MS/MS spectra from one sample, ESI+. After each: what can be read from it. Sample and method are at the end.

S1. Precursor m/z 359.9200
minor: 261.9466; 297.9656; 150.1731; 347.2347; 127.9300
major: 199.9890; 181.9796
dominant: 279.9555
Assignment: Likely inorganic or metal-containing ion. It comes off at 0.3 min.

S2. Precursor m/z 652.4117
trace: 102.0545; 267.1003; 357.3882; 266.8892; 147.9500; 380.0758; 80.9163; 545.7596; 497.8081; 101.1265; 213.0083; 81.9562; 67.0040
minor: 87.0442 [C4H7O2+]; 84.0444; 70.0656; 177.1116 [C8H17O4+ (*CCOCCOCCOCCO)]; 84.0810
dominant: 89.0597 [C4H9O2+ (*CCOCCO)]; 133.0857 [C6H13O3+ (*CCOCCOCCO)]
Assignment: [M+NH4]+ of C28H58O15, probably HO-PEG14-OH, OCCOCCOCCOCCOCCOCCOCCOCCOCCOCCOCCOCCOCCOCCO. Class: Organooxygen compounds. It comes off at 3.1 min.
Possible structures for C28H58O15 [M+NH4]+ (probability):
- 0.82 HO-PEG14-OH, OCCOCCOCCOCCOCCOCCOCCOCCOCCOCCOCCOCCOCCOCCO
- 0.18 other

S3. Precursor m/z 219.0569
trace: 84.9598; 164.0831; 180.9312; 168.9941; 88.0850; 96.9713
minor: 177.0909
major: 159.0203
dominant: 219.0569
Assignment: Ion formula probably C14H12K+. Another ion of the same compound would help confirm this. It comes off at 3.2 min.

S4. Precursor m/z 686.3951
trace: 125.0958 [C8H13O+]
minor: 259.1537 [C13H23O5+]; 89.0597 [C4H9O2+]; 91.9112; 97.1007 [C7H13+]; 551.9419; 129.1016; 427.7535; 286.7417; 327.9418; 443.0323; 69.0338 [C4H5O+]
dominant: 215.1276 [C11H19O4+]
Assignment: Likely formula C31H56O15 ([M+NH4]+, ion C31H60NO15+). It comes off at 4.1 min.

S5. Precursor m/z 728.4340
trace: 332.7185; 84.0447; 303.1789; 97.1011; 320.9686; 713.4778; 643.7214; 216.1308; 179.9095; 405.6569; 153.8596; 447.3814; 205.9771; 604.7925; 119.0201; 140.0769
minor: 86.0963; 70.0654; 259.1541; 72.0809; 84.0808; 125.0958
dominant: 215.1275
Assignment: Fragments with one fitting formula: 125.0958 C8H13O+, 86.0963 C5H12N+, 84.0808 C5H10N+, 72.0809 C4H10N+, 70.0654 C4H8N+. It comes off at 5.1 min.

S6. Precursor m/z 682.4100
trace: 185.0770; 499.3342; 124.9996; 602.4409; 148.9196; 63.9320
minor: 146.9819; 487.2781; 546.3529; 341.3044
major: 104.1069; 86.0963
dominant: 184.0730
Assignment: Fragments with one fitting formula: 104.1069 C5H14NO+, 86.0963 C5H12N+. It comes off at 6.8 min.

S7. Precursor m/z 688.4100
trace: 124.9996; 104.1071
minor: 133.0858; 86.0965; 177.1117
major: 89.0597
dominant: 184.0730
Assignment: Fragments with one fitting formula: 133.0858 C6H13O3+, 89.0597 C4H9O2+, 86.0965 C5H12N+. It comes off at 6.9 min.

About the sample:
Source: Mus musculus
Instrument: Q Exactive
Preparation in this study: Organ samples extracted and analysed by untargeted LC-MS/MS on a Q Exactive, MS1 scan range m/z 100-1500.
Sex: female
Material: heart
Project: ABX 3D Mouse Plates 22-28
